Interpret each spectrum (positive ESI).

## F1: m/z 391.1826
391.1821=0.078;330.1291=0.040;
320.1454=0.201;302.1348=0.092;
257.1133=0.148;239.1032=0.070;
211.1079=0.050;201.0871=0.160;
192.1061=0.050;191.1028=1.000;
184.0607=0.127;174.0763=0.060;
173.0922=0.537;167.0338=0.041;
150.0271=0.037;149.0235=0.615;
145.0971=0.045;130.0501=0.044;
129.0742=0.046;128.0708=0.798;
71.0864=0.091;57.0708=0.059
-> [M+H]+ of C15H26N4O8; a weak lead is alanyl-gamma-glutamyl-meso-diaminopimelic acid, CC(N)C(=O)NC(CCC(=O)NC(CCCC(N)C(=O)O)C(=O)O)C(=O)O or something close to it. tR 11.7 min.
Structure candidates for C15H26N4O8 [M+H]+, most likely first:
  0.61 alanyl-gamma-glutamyl-meso-diaminopimelic acid, CC(N)C(=O)NC(CCC(=O)NC(CCCC(N)C(=O)O)C(=O)O)C(=O)O
  0.39 something else
Annotated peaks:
  57.0708 C4H9+
  71.0864 C5H11+
  128.0708 C6H10NO2+
  130.0501 C5H8NO3+
  145.0971 C6H13N2O2+
  149.0235 C8H5O3+
  167.0338 C8H7O4+
  173.0922 C7H13N2O3+
  174.0763 C7H12NO4+
  184.0607 C8H10NO4+
  191.1028 C7H15N2O4+
  201.0871 C8H13N2O4+
  211.1079 C10H15N2O3+
  239.1032 C11H15N2O4+
  257.1133 C11H17N2O5+
  302.1348 C12H20N3O6+ (loss of C3H7NO2)
  320.1454 C12H22N3O7+ (loss of C3H5NO)
  391.1821 C15H27N4O8+ (precursor)

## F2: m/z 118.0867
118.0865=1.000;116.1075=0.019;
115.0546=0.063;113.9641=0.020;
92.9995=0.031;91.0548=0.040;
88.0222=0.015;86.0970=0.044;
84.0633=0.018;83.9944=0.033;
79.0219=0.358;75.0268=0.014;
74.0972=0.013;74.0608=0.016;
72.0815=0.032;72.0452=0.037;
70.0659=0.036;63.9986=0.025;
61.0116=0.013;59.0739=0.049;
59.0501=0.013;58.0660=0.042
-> Best ion formula, uncertain: C5H12NO2+. tR 11.7 min.

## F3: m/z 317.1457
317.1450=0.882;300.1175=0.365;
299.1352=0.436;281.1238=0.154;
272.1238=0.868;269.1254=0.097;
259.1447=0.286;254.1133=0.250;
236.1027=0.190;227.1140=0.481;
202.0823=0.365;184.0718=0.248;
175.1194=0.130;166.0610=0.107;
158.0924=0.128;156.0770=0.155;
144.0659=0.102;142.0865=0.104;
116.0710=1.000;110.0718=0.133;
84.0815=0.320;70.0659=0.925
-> Tentatively NC(CCCN=C1N=C(CC(O)C(O)CO)C(=O)N1)C(=O)O (C12H20N4O6, [M+H]+). tR 11.8 min.
Structure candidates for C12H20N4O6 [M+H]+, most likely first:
  0.59 NC(CCCN=C1N=C(CC(O)C(O)CO)C(=O)N1)C(=O)O
  0.41 something else
Annotated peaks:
  70.0659 C4H8N+
  84.0815 C5H10N+
  110.0718 C5H8N3+
  116.0710 C5H10NO2+
  142.0865 C7H12NO2+
  144.0659 C6H10NO3+
  156.0770 C6H10N3O2+
  158.0924 C6H12N3O2+
  166.0610 C7H8N3O2+
  175.1194 C6H15N4O2+
  184.0718 C7H10N3O3+
  202.0823 C7H12N3O4+
  227.1140 C9H15N4O3+ (loss of C3H6O3)
  236.1027 C11H14N3O3+ (loss of CH7NO3)
  254.1133 C11H16N3O4+ (loss of CH5NO2)
  269.1254 C11H17N4O4+ (loss of CH4O2)
  299.1352 C12H19N4O5+ (loss of H2O)
  317.1450 C12H21N4O6+ (precursor)

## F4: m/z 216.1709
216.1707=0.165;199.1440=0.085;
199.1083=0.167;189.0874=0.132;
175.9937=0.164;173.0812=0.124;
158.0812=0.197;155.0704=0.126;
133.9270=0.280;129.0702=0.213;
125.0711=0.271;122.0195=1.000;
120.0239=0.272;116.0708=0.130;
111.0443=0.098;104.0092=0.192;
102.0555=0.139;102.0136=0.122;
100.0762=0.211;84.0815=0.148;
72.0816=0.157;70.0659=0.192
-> Best ion formula, uncertain: C10H22N3O2+. The call may need more than this one scan. Some main peaks are unassigned, so the spectrum may be mixed. tR 11.5 min.

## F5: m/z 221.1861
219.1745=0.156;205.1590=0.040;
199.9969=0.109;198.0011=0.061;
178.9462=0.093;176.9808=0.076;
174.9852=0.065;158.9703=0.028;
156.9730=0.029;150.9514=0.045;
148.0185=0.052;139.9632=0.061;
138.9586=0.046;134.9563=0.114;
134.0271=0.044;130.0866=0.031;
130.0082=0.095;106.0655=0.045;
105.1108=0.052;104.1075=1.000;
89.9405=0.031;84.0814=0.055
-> Fragments with one fitting formula: 104.1075 C5H14NO+. Possible markers: 104.1075 (choline). No confident formula. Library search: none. tR 11.5 min.

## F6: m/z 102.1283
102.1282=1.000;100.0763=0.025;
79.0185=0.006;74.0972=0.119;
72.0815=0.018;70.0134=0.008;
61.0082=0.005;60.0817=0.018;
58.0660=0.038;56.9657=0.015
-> Neutral losses: C2H4 to 74.0972, C3H6 to 60.0817. No confident formula. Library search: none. tR 11.7 min.

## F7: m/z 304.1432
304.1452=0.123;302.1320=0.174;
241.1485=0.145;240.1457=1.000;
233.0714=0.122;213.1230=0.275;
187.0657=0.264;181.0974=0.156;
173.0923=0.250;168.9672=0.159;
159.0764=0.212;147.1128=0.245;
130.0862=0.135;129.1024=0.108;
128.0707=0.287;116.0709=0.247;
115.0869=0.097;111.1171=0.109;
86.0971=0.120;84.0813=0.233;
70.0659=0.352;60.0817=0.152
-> Fragments with one fitting formula: 173.0923 C7H13N2O3+, 159.0764 C6H11N2O3+, 147.1128 C6H15N2O2+, 130.0862 C6H12NO2+, 129.1024 C6H13N2O+, 128.0707 C6H10NO2+, 116.0709 C5H10NO2+, 115.0869 C5H11N2O+, 111.1171 C8H15+, 86.0971 C5H12N+, 84.0813 C5H10N+. Possible markers: 84.0813 (lysine or pipecolate immonium). No confident formula. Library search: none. tR 11.6 min.

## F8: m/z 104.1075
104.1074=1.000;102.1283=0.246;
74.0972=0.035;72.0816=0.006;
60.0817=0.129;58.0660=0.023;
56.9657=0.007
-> Neutral losses: CH2O to 74.0972. No confident formula. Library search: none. tR 11.7 min.

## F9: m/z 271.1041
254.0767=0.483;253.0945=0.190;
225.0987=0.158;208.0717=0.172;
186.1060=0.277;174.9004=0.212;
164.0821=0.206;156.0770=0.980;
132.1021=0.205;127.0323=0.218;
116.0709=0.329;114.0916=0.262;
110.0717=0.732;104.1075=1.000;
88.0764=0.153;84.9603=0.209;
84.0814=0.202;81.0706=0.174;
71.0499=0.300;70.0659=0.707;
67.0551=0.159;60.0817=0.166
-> Best ion formula, uncertain: C10H15N4O5+. tR 11.6 min.
Annotated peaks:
  60.0817 C3H10N+
  67.0551 C5H7+
  70.0659 C4H8N+
  71.0499 C4H7O+
  81.0706 C6H9+
  84.0814 C5H10N+
  88.0764 C4H10NO+
  110.0717 C5H8N3+
  114.0916 C6H12NO+
  116.0709 C5H10NO2+
  156.0770 C6H10N3O2+
  164.0821 C8H10N3O+
  208.0717 C9H10N3O3+ (loss of CH5NO2)
  225.0987 C9H13N4O3+ (loss of CH2O2)
  253.0945 C10H13N4O4+ (loss of H2O)

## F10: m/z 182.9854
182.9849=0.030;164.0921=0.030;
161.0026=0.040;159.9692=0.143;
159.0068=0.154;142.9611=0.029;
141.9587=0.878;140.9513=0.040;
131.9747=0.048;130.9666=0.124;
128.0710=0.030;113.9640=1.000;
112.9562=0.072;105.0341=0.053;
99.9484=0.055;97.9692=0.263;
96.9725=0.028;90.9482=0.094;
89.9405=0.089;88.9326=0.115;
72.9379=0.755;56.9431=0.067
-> Likely inorganic or metal-containing ion. tR 11.6 min.

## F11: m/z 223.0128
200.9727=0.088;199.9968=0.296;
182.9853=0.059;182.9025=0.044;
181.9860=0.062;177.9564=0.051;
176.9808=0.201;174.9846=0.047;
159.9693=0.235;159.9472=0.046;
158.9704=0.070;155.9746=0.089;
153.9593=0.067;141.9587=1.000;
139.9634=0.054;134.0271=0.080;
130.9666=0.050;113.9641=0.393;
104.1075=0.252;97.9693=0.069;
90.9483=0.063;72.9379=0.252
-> Likely inorganic or metal-containing ion. tR 11.7 min.

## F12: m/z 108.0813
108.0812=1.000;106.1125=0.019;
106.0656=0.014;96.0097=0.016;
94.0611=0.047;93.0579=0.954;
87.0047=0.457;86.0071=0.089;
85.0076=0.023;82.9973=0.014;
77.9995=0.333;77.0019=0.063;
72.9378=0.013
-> Likely N-Methylaniline, CNc1ccccc1 or a close isomer (C7H9N, [M+H]+). Likely class: Organonitrogen compounds. tR 11.7 min.
Structure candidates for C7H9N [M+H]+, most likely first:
  0.46 N-Methylaniline, CNc1ccccc1
  0.54 something else
Annotated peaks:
  93.0579 C6H7N+•
  108.0812 C7H10N+ (precursor)

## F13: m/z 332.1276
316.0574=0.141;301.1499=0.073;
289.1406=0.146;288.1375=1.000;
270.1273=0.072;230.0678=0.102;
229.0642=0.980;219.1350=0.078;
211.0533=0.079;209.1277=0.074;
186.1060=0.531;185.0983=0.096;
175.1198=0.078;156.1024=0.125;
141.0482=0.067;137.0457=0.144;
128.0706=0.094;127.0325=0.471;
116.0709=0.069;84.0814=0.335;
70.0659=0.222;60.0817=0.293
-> Best ion formula, uncertain: C13H22N3O5S+. tR 11.8 min.
Annotated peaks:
  60.0817 C3H10N+
  70.0659 C4H8N+
  84.0814 C5H10N+
  116.0709 C5H10NO2+
  127.0325 C5H7N2S+
  128.0706 C6H10NO2+
  137.0457 C4H9O5+
  141.0482 C6H9N2S+
  156.1024 C8H14NO2+
  186.1060 C8H16N3S+
  211.0533 C9H11N2O2S+
  219.1350 C9H19N2O4+
  229.0642 C9H13N2O3S+
  270.1273 C12H20N3O2S+ (loss of CH2O3)
  288.1375 C12H22N3O3S+ (loss of CO2)

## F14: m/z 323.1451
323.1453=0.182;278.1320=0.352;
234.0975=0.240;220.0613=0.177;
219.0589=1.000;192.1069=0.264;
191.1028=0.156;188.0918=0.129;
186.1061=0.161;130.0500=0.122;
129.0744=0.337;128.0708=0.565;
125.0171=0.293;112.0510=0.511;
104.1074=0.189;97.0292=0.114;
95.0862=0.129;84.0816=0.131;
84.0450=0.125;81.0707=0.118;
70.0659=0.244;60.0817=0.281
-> Best ion formula, uncertain: C12H23N2O8+. A better scan would help confirm this. tR 11.5 min.

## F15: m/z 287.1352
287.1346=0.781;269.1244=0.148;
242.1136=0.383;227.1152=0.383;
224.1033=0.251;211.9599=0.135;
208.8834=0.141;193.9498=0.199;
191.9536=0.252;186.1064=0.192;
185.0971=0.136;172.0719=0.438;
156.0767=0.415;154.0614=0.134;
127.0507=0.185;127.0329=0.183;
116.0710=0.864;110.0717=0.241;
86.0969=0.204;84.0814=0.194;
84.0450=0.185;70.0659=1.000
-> Best ion formula, uncertain: C11H19N4O5+. tR 11.6 min.
Annotated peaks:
  70.0659 C4H8N+
  84.0450 C4H6NO+
  84.0814 C5H10N+
  86.0969 C5H12N+
  110.0717 C5H8N3+
  116.0710 C5H10NO2+
  127.0507 C5H7N2O2+
  154.0614 C6H8N3O2+
  156.0767 C6H10N3O2+
  172.0719 C6H10N3O3+
  224.1033 C10H14N3O3+ (loss of CH5NO2)
  227.1152 C9H15N4O3+ (loss of C2H4O2)
  242.1136 C10H16N3O4+ (loss of CH3NO)
  269.1244 C11H17N4O4+ (loss of H2O)
  287.1346 C11H19N4O5+ (precursor)

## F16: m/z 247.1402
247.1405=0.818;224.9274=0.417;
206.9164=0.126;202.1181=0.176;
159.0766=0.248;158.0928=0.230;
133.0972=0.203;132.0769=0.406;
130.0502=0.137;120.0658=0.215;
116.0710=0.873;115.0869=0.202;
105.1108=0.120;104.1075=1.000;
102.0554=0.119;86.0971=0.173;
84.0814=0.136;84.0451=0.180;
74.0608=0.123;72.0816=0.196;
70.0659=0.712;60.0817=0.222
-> Ion C9H19N4O4+, likely [M+H]+ of C9H18N4O4; structure open. A better scan would help confirm this. tR 11.5 min.
Annotated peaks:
  60.0817 C3H10N+
  70.0659 C4H8N+
  72.0816 C4H10N+
  74.0608 C3H8NO+
  84.0451 C4H6NO+
  84.0814 C5H10N+
  86.0971 C5H12N+
  102.0554 C4H8NO2+
  104.1075 C5H14NO+
  115.0869 C5H11N2O+
  116.0710 C5H10NO2+
  120.0658 C4H10NO3+
  130.0502 C5H8NO3+
  132.0769 C4H10N3O2+
  133.0972 C5H13N2O2+
  158.0928 C6H12N3O2+ (loss of C3H7NO2)
  159.0766 C6H11N2O3+ (loss of C3H8N2O)
  247.1405 C9H19N4O4+ (precursor)

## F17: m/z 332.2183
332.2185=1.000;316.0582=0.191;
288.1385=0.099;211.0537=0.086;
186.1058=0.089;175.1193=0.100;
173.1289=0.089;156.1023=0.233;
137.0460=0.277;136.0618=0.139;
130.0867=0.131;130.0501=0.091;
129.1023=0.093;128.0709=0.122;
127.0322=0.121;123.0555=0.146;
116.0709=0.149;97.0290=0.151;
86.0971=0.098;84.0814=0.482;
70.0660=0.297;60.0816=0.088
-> Best ion formula, uncertain: C15H30N3O5+. The call may need more than this one scan. tR 11.7 min.
Annotated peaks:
  60.0816 C3H10N+
  70.0660 C4H8N+
  84.0814 C5H10N+
  86.0971 C5H12N+
  97.0290 C5H5O2+
  116.0709 C5H10NO2+
  123.0555 C6H7N2O+
  128.0709 C6H10NO2+
  129.1023 C6H13N2O+
  130.0501 C5H8NO3+
  130.0867 C6H12NO2+
  156.1023 C8H14NO2+
  173.1289 C8H17N2O2+
  332.2185 C15H30N3O5+ (precursor)

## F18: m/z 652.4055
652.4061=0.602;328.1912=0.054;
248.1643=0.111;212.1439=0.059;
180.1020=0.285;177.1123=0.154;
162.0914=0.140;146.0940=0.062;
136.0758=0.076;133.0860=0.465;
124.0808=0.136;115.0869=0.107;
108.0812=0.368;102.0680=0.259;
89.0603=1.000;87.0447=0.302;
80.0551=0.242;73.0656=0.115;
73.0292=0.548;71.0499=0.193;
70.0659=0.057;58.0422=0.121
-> Fragments with one fitting formula: 162.0914 C10H12NO+, 136.0758 C8H10NO+, 133.0860 C6H13O3+, 115.0869 C5H11N2O+, 108.0812 C7H10N+, 89.0603 C4H9O2+, 87.0447 C4H7O2+. Possible markers: 133.0860 (polyethylene glycol unit), 89.0603 (polyethylene glycol unit). No confident formula. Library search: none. tR 11.8 min.

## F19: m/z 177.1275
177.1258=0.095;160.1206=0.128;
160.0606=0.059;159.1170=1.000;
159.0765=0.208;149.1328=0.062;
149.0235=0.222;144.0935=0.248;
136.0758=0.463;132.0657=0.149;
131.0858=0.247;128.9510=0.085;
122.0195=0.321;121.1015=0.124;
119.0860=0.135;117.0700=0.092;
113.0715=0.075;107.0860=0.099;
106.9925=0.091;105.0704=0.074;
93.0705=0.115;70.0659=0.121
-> Neutral losses: H2O to 159.1170, C2H6O to 131.0858. Fragments with one fitting formula: 159.1170 C12H15+, 149.1328 C11H17+, 131.0858 C10H11+, 121.1015 C9H13+, 119.0860 C9H11+, 117.0700 C9H9+, 107.0860 C8H11+, 105.0704 C8H9+, 93.0705 C7H9+. No confident formula. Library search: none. tR 11.5 min.

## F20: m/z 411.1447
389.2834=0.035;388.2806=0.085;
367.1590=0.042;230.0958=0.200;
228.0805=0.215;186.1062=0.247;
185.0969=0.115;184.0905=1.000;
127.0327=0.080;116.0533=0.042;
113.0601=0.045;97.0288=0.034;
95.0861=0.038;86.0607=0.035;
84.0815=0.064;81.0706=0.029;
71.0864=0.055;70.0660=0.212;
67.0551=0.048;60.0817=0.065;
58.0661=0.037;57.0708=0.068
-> No confident formula. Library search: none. tR 11.5 min.

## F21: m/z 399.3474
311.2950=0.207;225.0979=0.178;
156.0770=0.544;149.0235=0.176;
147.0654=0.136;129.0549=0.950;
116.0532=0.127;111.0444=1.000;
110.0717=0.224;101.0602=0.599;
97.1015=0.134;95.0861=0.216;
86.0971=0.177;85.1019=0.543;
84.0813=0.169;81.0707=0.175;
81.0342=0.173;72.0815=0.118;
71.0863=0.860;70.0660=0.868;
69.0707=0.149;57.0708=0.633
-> Fragments with one fitting formula: 156.0770 C6H10N3O2+, 147.0654 C6H11O4+, 129.0549 C6H9O3+, 111.0444 C6H7O2+, 110.0717 C5H8N3+, 101.0602 C5H9O2+, 97.1015 C7H13+, 95.0861 C7H11+, 86.0971 C5H12N+, 85.1019 C6H13+, 84.0813 C5H10N+. Possible markers: 110.0717 (histidine immonium), 86.0971 (leucine or isoleucine immonium), 84.0813 (lysine or pipecolate immonium). No confident formula. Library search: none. tR 11.5 min.

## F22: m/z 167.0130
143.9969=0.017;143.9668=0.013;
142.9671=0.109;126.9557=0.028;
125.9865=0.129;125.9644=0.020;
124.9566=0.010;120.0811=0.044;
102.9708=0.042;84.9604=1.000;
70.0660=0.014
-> Likely inorganic or metal-containing ion. tR 11.5 min.

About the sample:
Sample origin: Streptomyces nojiriensis
Acquired on: Q Exactive HF
Sample metadata: strain: JCM 3382; genotype: wild type; genome: CP071139; material: culture extract
Title: LC-MS/MS analaysis of Streptomyces nojiriensis JCM 3382 for secondary metabolite screening
